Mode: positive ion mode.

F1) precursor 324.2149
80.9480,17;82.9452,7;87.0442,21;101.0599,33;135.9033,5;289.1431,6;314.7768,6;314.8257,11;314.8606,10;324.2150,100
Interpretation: Ion formula C16H31NNaO4+; adduct and structure open. This ion alone may not settle the call. Observed at 7.6 min.

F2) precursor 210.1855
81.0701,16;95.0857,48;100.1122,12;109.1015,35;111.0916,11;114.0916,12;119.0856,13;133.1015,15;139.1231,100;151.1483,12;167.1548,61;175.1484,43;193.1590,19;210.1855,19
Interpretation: Best ion formula, uncertain: C13H24NO+. Confidence 0.55. Observed at 7.7 min.
Ranked candidates for C13H25NO2 [M+H-H2O]+: 13-aminotridec-8-enoic acid, NCCCCC=CCCCCCCC(=O)O (0.18) | none of these (0.82)
Fragment ions: 81.0701 C6H9+ loss of C7H15NO | 95.0857 C7H11+ loss of C6H13NO | 100.1122 C6H14N+ loss of C7H10O | 109.1015 C8H13+ loss of C5H11NO | 114.0916 C6H12NO+ loss of C7H12 | 133.1015 C10H13+ loss of C3H11NO | 151.1483 C11H19+ loss of C2H5NO | 175.1484 C13H19+ loss of H2O + NH3 | 193.1590 C13H21O+ loss of NH3 | 210.1855 C13H24NO+ (precursor)

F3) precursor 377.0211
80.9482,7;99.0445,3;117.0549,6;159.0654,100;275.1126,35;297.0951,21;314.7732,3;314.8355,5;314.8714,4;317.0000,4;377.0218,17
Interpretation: Fragments with one fitting formula: 159.0654 C7H11O4+, 117.0549 C5H9O3+. Observed at 7.8 min.

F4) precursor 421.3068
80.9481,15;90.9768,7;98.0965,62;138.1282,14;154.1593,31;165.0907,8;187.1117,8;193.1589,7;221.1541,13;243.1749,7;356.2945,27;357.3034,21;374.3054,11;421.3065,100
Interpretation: Tentative formulas, best first: C24H41N2O4+ (80% of fragment height). If right, neutral C24H40N2O4, [M+H]+. If C24H41N2O4+: peaks explained: 243.1749 C17H23O+, 221.1541 C14H21O2+, 193.1589 C13H21O+, 187.1117 C13H15O+, 165.0907 C10H13O2+, 154.1593 C10H20N+, 138.1282 C9H16N+, 98.0965 C6H12N+. Observed at 7.8 min.

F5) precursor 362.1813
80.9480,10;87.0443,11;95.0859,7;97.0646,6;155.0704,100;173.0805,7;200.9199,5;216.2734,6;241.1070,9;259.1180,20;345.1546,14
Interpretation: Tentatively CC1CC(=O)OC(C)CC(=O)OC(C)CC(=O)OC(C)CC(=O)O1 (C16H24O8, [M+NH4]+). Confidence 0.59. Observed at 8.1 min.
Ranked candidates for C16H24O8 [M+NH4]+: CC1CC(=O)OC(C)CC(=O)OC(C)CC(=O)OC(C)CC(=O)O1 (0.59) | none of these (0.41)
Fragment ions: 87.0443 C4H7O2+ | 95.0859 C7H11+ | 97.0646 C6H9O+ | 155.0704 C8H11O3+ | 173.0805 C8H13O4+ loss of C8H15NO4 | 241.1070 C12H17O5+ loss of C4H11NO3 | 259.1180 C12H19O6+ loss of C4H9NO2 | 345.1546 C16H25O8+ loss of NH3

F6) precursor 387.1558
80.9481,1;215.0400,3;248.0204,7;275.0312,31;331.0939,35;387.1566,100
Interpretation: Best ion formula, uncertain: C21H27N2OS2+. Confidence 0.54. Observed at 8.2 min.
Fragment ions: 248.0204 C12H10NOS2+ loss of C9H17N | 275.0312 C13H11N2OS2+ loss of C8H16 | 331.0939 C17H19N2OS2+ loss of C4H8 | 387.1566 C21H27N2OS2+ (precursor)

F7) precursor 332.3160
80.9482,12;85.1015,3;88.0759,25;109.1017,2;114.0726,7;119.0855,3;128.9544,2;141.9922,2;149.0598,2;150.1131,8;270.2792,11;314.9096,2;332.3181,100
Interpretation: C19H42NO3+; most likely C19H41NO3 as [M+H]+. No structure assigned. Confidence 0.77. Observed at 8.3 min.
Ranked candidates: CCCCCCCCCCCCCN(CCO)CCOCCO as [M+H]+ (in silico) (0.19) | tris(2-hydroxyethyl)-tridecylazanium, CCCCCCCCCCCCC[N+](CCO)(CCO)CCO as [M]+ (0.08) | none of these (0.73)
Fragment ions: 85.1015 C6H13+ | 88.0759 C4H10NO+ | 109.1017 C8H13+ | 119.0855 C9H11+ | 150.1131 C6H16NO3+ loss of C13H26 | 270.2792 C17H36NO+ loss of C2H6O2 | 332.3181 C19H42NO3+ (precursor)

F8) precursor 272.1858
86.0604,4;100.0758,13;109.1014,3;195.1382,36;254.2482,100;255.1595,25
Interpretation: Ion formula C14H26NO4+; adduct and structure open. A better scan would help confirm this. Observed at 8.4 min.

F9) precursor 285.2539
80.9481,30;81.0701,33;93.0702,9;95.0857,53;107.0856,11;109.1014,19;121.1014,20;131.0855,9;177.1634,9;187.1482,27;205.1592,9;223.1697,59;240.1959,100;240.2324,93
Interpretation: Neutral losses: CH3NO to 240.2324, C2H7N to 240.1959. Fragments with one fitting formula: 121.1014 C9H13+, 109.1014 C8H13+, 107.0856 C8H11+, 95.0857 C7H11+, 93.0702 C7H9+, 81.0701 C6H9+. Tentative formulas, best first: C16H33N2O2+ (73% of fragment height). Observed at 8.4 min.

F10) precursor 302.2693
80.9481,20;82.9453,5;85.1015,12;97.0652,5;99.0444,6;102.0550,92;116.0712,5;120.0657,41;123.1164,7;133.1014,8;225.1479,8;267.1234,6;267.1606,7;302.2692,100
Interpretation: [M+H]+ of C17H35NO3; a weak lead is CCCCCCCCCCCCCNC(C(=O)O)C(C)O or something close to it. Class: Carboxylic acids and derivatives. Confidence 0.59. Observed at 8.5 min.
Ranked candidates for C17H35NO3 [M+H]+: CCCCCCCCCCCCCNC(C(=O)O)C(C)O (0.59) | none of these (0.41)
Fragment ions: 85.1015 C6H13+ | 97.0652 C6H9O+ | 99.0444 C5H7O2+ | 102.0550 C4H8NO2+ | 116.0712 C5H10NO2+ loss of C12H26O | 120.0657 C4H10NO3+ loss of C13H26 | 123.1164 C9H15+ loss of C8H21NO3 | 133.1014 C10H13+ loss of C7H23NO3 | 302.2692 C17H36NO3+ (precursor)

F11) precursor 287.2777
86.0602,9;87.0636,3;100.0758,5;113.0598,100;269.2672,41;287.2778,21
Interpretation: Best ion formula, uncertain: C17H36NO2+. The selected precursor is its M+1 isotope peak. Confidence 0.83. Observed at 8.5 min.

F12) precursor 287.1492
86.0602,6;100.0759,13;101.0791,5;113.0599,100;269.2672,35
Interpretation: Tentatively C=C(C)C(=O)OCCOCCOCCOC(=O)C(=C)C (C14H22O6, [M+H]+). Confidence 0.60. Observed at 8.6 min.
Ranked candidates for C14H22O6 [M+H]+: C=C(C)C(=O)OCCOCCOCCOC(=O)C(=C)C (0.60) | none of these (0.40)
Fragment ions: 113.0599 C6H9O2+ loss of C8H14O4

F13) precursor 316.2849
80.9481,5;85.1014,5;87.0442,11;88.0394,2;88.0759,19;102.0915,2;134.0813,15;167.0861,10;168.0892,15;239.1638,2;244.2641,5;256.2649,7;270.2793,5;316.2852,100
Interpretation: C18H38NO3+; most likely C18H37NO3 as [M+H]+. No structure assigned. Confidence 0.82. Observed at 8.7 min.
Fragment ions: 85.1014 C6H13+ | 87.0442 C4H7O2+ | 88.0394 C3H6NO2+ | 88.0759 C4H10NO+ | 102.0915 C5H12NO+ | 134.0813 C5H12NO3+ loss of C13H26 | 244.2641 C15H34NO+ loss of C3H4O2 | 256.2649 C16H34NO+ loss of C2H4O2 | 270.2793 C17H36NO+ loss of CH2O2 | 316.2852 C18H38NO3+ (precursor)

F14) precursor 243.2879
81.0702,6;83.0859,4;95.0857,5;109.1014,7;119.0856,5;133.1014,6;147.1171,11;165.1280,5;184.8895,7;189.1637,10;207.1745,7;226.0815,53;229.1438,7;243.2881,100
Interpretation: No confident match or formula. Observed at 8.8 min.

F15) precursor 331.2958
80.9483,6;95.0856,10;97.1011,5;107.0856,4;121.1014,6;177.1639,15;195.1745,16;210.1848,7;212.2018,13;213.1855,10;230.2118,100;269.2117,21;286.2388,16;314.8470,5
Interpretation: Neutral losses: C2H7N to 286.2388. Fragments with one fitting formula: 121.1014 C9H13+, 95.0856 C7H11+. Tentative formulas, best first: C18H39N2O3+ (69% of fragment height). Observed at 9.1 min.

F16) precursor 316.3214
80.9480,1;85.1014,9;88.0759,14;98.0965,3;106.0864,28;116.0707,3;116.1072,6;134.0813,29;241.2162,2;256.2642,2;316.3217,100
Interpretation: Ion formula C19H42NO2+; adduct and structure open. Confidence 0.99. Observed at 9.1 min.
Ranked candidates: 2-[2-hydroxyethyl(pentadecyl)amino]ethanol, CCCCCCCCCCCCCCCN(CCO)CCO as [M+H]+ (0.16) | FA 19:0, CCCCCCCCCCCCCCCCCCC(=O)O as [M+NH4]+ (0.11) | Methyl stearate, CCCCCCCCCCCCCCCCCC(=O)OC as [M+NH4]+ (0.07) | none of these (0.66)
Fragment ions: 85.1014 C6H13+ | 88.0759 C4H10NO+ | 98.0965 C6H12N+ | 106.0864 C4H12NO2+ | 116.1072 C6H14NO+ | 256.2642 C16H34NO+ loss of C3H8O | 316.3217 C19H42NO2+ (precursor)

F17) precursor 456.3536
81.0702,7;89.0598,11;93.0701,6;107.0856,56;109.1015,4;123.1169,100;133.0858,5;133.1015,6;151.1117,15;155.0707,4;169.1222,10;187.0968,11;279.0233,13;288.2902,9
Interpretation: C22H50NO8+; most likely C22H46O8 as [M+NH4]+. No structure assigned. A better scan would help confirm this. Confidence 0.79. Observed at 9.5 min.
Ranked candidates for C22H46O8 [M+NH4]+: CCCCCCCCOCCOCCOCCOCCOCCOCCOCCO (0.36) | CCCCC(CC)COCCOCCOCCOCCOCCOCCOCCO (0.05) | none of these (0.59)
Fragment ions: 81.0702 C6H9+ | 89.0598 C4H9O2+ | 93.0701 C7H9+ | 107.0856 C8H11+ | 109.1015 C8H13+ | 123.1169 C9H15+ | 133.0858 C6H13O3+ | 133.1015 C10H13+ | 151.1117 C10H15O+ | 169.1222 C10H17O2+ | 187.0968 C9H15O4+ | 288.2902 C17H38NO2+ loss of C5H12O6

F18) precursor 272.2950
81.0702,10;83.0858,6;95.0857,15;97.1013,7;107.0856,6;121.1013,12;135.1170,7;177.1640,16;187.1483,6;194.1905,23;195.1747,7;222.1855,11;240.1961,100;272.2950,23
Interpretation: No confident match or formula. Observed at 9.5 min.

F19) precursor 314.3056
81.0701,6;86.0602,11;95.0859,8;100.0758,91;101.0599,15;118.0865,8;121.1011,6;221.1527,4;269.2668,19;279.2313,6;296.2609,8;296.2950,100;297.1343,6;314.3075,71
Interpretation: A weak lead: SPB 19:1;O2, C19H39NO2, [M+H]+. Confidence 0.55. Observed at 9.5 min.
Fragment ions: 81.0701 C6H9+ | 86.0602 C4H8NO+ | 95.0859 C7H11+ | 100.0758 C5H10NO+ | 101.0599 C5H9O2+ | 118.0865 C5H12NO2+ loss of C14H28 | 121.1011 C9H13+ loss of C10H27NO2 | 296.2950 C19H38NO+ loss of H2O | 314.3075 C19H40NO2+ (precursor)

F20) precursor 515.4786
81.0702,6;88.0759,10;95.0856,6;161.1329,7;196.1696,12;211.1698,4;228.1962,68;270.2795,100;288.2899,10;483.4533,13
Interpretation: Best ion formula, uncertain: C30H63N2O4+. Confidence 0.84. Observed at 9.7 min.
Fragment ions: 81.0702 C6H9+ | 88.0759 C4H10NO+ | 95.0856 C7H11+ | 161.1329 C12H17+ | 196.1696 C12H22NO+ | 228.1962 C13H26NO2+ | 270.2795 C17H36NO+ | 288.2899 C17H38NO2+ | 483.4533 C29H59N2O3+ loss of CH4O

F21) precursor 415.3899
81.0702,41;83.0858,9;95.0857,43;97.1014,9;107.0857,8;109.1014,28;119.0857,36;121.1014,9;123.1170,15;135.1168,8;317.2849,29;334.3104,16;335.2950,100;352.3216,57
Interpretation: Fragments with one fitting formula: 135.1168 C10H15+, 123.1170 C9H15+, 121.1014 C9H13+, 119.0857 C9H11+, 109.1014 C8H13+, 107.0857 C8H11+, 97.1014 C7H13+, 95.0857 C7H11+, 83.0858 C6H11+, 81.0702 C6H9+. Tentative formulas, best first: C24H51N2O3+ (79% of fragment height). Observed at 9.7 min.

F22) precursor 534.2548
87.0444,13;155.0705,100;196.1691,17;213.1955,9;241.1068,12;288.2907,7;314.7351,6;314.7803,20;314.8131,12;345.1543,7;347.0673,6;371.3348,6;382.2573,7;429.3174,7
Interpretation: Best ion formula, uncertain: C24H40NO12+. Confidence 0.64. Observed at 9.7 min.
Fragment ions: 87.0444 C4H7O2+ | 155.0705 C8H11O3+ | 196.1691 C12H22NO+ | 241.1068 C12H17O5+ | 345.1543 C16H25O8+ loss of C8H15NO4

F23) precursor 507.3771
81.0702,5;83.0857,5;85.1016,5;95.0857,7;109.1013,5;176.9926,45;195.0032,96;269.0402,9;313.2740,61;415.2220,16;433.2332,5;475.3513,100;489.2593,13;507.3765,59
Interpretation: Neutral losses: CH4O to 475.3513. Fragments with one fitting formula: 95.0857 C7H11+. Observed at 9.8 min.

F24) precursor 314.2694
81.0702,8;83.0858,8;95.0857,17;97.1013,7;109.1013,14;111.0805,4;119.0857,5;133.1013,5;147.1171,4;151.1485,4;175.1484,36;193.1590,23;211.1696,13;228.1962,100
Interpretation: Ion formula C18H36NO3+; adduct and structure open. A better scan would help confirm this. Confidence 0.92. Observed at 9.8 min.
Fragment ions: 81.0702 C6H9+ | 83.0858 C6H11+ | 95.0857 C7H11+ | 97.1013 C7H13+ | 109.1013 C8H13+ | 111.0805 C7H11O+ | 119.0857 C9H11+ loss of C9H25NO3 | 133.1013 C10H13+ loss of C8H23NO3 | 147.1171 C11H15+ loss of C7H21NO3 | 211.1696 C13H23O2+ loss of C5H13NO | 228.1962 C13H26NO2+ loss of C5H10O

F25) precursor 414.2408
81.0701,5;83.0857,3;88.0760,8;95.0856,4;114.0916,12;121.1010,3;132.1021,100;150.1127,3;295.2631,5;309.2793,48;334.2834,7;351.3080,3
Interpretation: Fragments with one fitting formula: 132.1021 C6H14NO2+, 114.0916 C6H12NO+, 88.0760 C4H10NO+. Tentative formulas, best first: C21H37NO5P+ (92% of fragment height). Observed at 10.0 min.

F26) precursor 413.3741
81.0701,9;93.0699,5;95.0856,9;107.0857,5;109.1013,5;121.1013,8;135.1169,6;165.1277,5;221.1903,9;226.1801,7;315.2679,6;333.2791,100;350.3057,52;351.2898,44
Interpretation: Fragments with one fitting formula: 165.1277 C11H17O+, 135.1169 C10H15+, 121.1013 C9H13+, 109.1013 C8H13+, 107.0857 C8H11+, 95.0856 C7H11+, 93.0699 C7H9+, 81.0701 C6H9+. Tentative formulas, best first: C24H49N2O3+ (67% of fragment height). Observed at 10.1 min.

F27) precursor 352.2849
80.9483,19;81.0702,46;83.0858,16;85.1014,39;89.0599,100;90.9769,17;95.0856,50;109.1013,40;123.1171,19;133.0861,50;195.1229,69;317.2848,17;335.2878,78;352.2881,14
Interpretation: Best ion formula, uncertain: C21H38NO3+. Confidence 0.83. Observed at 10.1 min.
Fragment ions: 81.0702 C6H9+ | 83.0858 C6H11+ | 85.1014 C6H13+ | 95.0856 C7H11+ | 109.1013 C8H13+ | 123.1171 C9H15+ | 352.2881 C21H38NO3+ (precursor)

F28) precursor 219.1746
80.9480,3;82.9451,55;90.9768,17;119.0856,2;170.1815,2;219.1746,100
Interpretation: Ion formula C15H23O+; adduct and structure open. Observed at 10.1 min.

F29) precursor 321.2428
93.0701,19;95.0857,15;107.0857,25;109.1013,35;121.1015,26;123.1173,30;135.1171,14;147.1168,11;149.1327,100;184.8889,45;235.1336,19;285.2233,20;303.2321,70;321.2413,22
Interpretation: C20H33O3+; most likely C20H32O3 as [M+H]+. No structure assigned. Class: Prenol lipids. Confidence 0.81. Observed at 10.2 min.
Fragment ions: 93.0701 C7H9+ | 95.0857 C7H11+ | 107.0857 C8H11+ | 109.1013 C8H13+ | 121.1015 C9H13+ | 123.1173 C9H15+ loss of C11H18O3 | 135.1171 C10H15+ loss of C10H18O3 | 147.1168 C11H15+ loss of C9H18O3 | 149.1327 C11H17+ loss of C9H16O3 | 235.1336 C14H19O3+ loss of C6H14 | 303.2321 C20H31O2+ loss of H2O | 321.2413 C20H33O3+ (precursor)

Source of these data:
Source given for the study: Ocean Environmental Samples
MS platform: Q Exactive
Method: Q Exactive
Dataset: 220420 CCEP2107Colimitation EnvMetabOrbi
Keywords: Ocean
Repository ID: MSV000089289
